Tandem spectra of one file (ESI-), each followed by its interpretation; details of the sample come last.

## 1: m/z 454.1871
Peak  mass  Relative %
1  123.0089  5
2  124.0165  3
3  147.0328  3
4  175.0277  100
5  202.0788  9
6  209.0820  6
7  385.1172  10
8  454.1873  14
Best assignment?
Best ion formula, uncertain: C25H28NO7-. A better scan would help confirm this. (p = 0.78).
Peak formulas, by exact mass: 175.0277 C9H5NO3-• | 209.0820 C11H13O4- | 385.1172 C20H19NO7-• | 454.1873 C25H28NO7- precursor

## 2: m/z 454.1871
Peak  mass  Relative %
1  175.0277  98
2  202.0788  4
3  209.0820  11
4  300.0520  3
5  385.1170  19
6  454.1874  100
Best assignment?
Best ion formula, uncertain: C25H28NO7-. A better scan would help confirm this. (p = 0.78).
Peak formulas, by exact mass: 175.0277 C9H5NO3-• | 209.0820 C11H13O4- | 385.1170 C20H19NO7-• | 454.1874 C25H28NO7- precursor

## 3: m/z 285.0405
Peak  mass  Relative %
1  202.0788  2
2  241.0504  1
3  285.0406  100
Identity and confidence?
Composition C15H9O6-; not identified further.

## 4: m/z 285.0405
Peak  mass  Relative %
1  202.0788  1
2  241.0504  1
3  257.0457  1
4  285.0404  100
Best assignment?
Composition C15H9O6-; not identified further. (p = 1.00).
Peak formulas, by exact mass: 241.0504 C14H9O4- (loss of CO2) | 257.0457 C14H9O5- (loss of CO) | 285.0404 C15H9O6- precursor

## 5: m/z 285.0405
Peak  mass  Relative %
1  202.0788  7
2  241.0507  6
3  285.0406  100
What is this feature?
Composition C15H9O6-; not identified further.

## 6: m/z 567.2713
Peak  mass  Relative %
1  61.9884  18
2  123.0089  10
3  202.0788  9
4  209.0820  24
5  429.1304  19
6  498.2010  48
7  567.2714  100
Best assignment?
Tentative formulas, best first: C31H39N2O8- (score 0.67, explains 100%). Under C31H39N2O8-: peaks explained: 429.1304 C21H21N2O8-, 209.0820 C11H13O4-. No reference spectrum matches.

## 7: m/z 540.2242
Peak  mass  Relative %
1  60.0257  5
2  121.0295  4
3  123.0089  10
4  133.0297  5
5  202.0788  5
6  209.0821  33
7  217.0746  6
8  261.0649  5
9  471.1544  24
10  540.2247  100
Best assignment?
Tentative formulas, best first: C29H34NO9- (score 0.87, explains 92%). Top candidate: [M-H]- of C29H35NO9. Under C29H34NO9-: peaks explained: 209.0821 C11H13O4-, 133.0297 C8H5O2-, 121.0295 C7H5O2-. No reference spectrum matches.

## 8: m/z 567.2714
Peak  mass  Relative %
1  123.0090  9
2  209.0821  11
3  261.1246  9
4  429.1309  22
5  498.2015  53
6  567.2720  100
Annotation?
Tentative formulas, best first: C31H39N2O8- (score 0.66, explains 100%). Top candidate: [M-H]- of C31H40N2O8. Under C31H39N2O8-: main product ions: 429.1309 C21H21N2O8-, 261.1246 C14H17N2O3-, 209.0821 C11H13O4-. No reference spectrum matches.

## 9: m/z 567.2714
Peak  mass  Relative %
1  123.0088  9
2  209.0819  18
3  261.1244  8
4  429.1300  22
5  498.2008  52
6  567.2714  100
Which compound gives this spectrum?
Tentative formulas, best first: C31H39N2O8- (score 0.66, explains 100%). Top candidate: [M-H]- of C31H40N2O8. Under C31H39N2O8-: assigned ions: 429.1300 C21H21N2O8-, 261.1244 C14H17N2O3-, 209.0819 C11H13O4-. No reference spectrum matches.

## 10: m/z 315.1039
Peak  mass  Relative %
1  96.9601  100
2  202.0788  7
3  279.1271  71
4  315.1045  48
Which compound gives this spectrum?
Best ion formula, uncertain: C12H24ClO5S-. (p = 0.57).
Peak formulas, by exact mass: 96.9601 HO4S- | 279.1271 C12H23O5S- (loss of HCl) | 315.1045 C12H24ClO5S- precursor

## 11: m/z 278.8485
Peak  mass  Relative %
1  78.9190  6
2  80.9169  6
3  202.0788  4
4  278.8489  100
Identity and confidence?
Likely inorganic or metal-containing ion. (p = 0.80).

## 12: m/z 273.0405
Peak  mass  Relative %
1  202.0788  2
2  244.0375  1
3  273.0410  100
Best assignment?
Likely formula C14H10O6 ([M-H]-, ion C14H9O6-).

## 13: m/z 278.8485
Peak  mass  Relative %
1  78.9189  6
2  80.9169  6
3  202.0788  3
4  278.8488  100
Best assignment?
Likely inorganic or metal-containing ion. (p = 0.80).

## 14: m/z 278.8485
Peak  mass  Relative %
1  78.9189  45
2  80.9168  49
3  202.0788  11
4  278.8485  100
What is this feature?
Likely inorganic or metal-containing ion. (p = 0.80).

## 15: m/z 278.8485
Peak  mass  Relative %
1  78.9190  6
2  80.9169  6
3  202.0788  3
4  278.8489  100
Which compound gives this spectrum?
Likely inorganic or metal-containing ion. (p = 0.80).
